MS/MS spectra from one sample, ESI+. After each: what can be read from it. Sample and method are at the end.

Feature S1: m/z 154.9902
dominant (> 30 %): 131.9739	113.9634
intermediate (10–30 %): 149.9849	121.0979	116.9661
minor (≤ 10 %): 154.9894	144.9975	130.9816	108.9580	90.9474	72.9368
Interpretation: Reads as inorganic or metal-containing ion. Confidence 0.80. Elutes at 43 s.

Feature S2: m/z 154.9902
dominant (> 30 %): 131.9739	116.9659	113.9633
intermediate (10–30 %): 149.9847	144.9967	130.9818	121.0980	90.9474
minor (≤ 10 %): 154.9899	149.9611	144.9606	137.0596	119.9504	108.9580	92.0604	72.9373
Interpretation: Reads as inorganic or metal-containing ion. Confidence 0.80. Elutes at 45 s.

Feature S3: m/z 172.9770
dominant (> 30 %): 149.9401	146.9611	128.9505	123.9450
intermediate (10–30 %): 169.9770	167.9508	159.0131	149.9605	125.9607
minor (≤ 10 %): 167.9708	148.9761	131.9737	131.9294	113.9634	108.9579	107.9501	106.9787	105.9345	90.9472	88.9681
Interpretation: Reads as inorganic or metal-containing ion. Confidence 0.80. Elutes at 46 s.

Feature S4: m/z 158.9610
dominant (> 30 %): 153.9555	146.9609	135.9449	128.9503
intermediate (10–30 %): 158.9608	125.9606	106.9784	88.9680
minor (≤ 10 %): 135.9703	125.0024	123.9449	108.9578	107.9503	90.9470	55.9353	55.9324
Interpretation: Reads as inorganic or metal-containing ion. Confidence 0.80. Elutes at 54 s.

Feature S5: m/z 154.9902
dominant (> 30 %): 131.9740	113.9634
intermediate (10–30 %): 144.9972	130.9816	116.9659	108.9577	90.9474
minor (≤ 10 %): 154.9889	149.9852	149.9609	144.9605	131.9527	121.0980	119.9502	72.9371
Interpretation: Reads as inorganic or metal-containing ion. Confidence 0.80. Elutes at 55 s.

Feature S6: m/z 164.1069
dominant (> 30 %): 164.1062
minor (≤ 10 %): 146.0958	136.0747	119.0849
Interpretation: Ion C10H14NO+, likely [M+H]+ of C10H13NO; structure open. Confidence 0.89. Elutes at 56 s.
Peaks: 119.0849: C9H11+; 136.0747: C8H10NO+; 146.0958: C10H12N+; 164.1062: C10H14NO+ precursor

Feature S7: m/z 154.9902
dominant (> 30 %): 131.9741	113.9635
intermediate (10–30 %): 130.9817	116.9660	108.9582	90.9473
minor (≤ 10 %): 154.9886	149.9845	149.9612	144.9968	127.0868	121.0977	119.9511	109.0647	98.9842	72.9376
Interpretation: Reads as inorganic or metal-containing ion. Confidence 0.80. Elutes at 58 s.

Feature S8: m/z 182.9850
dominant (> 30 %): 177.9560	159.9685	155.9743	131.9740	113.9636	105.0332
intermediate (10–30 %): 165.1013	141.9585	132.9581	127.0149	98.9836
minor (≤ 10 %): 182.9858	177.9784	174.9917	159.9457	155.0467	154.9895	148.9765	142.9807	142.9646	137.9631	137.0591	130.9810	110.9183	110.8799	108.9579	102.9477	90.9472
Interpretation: Reads as inorganic or metal-containing ion. Confidence 0.80. Elutes at 59 s.

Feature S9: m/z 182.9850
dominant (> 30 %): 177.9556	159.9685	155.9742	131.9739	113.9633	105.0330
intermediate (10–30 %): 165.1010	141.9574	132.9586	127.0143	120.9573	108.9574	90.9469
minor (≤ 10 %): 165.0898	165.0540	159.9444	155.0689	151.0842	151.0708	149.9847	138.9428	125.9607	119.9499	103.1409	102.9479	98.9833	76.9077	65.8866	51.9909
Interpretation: Reads as inorganic or metal-containing ion. Confidence 0.80. Elutes at 63 s.

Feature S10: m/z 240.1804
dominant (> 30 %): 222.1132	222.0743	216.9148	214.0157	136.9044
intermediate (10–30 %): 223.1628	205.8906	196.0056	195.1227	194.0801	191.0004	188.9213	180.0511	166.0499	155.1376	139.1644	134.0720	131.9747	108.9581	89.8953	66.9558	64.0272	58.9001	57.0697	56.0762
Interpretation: Ion formula probably C10H26NO5+. This scan alone may not settle the call. Elutes at 66 s.

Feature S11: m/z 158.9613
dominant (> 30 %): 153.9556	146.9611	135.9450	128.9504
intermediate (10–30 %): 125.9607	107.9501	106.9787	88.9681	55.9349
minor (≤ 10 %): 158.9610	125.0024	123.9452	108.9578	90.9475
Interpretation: Reads as inorganic or metal-containing ion. Confidence 0.80. Elutes at 67 s.

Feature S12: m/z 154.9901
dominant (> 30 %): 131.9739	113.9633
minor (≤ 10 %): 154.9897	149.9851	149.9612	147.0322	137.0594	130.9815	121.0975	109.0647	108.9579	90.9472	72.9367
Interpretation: Reads as inorganic or metal-containing ion. Confidence 0.80. Elutes at 68 s.

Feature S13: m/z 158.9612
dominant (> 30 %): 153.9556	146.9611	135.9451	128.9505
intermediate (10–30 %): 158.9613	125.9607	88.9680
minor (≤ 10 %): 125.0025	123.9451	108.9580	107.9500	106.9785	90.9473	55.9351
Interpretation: Reads as inorganic or metal-containing ion. Confidence 0.80. Elutes at 69 s.

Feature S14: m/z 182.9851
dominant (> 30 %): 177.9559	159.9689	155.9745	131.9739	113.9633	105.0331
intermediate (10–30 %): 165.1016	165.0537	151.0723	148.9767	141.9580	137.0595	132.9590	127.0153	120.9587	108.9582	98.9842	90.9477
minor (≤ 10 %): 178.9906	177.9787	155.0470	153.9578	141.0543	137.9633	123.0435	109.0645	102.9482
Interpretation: Reads as inorganic or metal-containing ion. Confidence 0.80. Elutes at 74 s.

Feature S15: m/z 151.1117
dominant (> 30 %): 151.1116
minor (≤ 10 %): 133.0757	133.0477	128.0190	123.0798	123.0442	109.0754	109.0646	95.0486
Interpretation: Ion formula C10H15O+; adduct and structure open. Elutes at 74 s.

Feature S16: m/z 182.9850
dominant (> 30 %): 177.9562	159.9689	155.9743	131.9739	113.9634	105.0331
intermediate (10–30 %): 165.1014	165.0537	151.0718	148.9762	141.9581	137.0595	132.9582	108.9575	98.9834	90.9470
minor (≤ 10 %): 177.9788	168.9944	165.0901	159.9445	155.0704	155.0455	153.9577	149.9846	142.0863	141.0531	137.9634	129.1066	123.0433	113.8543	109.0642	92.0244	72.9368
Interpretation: Reads as inorganic or metal-containing ion. Confidence 0.80. Elutes at 76 s.

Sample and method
Source given for the study: environmental samples
Instrument: LTQ Orbitrap Elite
Material: sea spray aerosol on filter
Project: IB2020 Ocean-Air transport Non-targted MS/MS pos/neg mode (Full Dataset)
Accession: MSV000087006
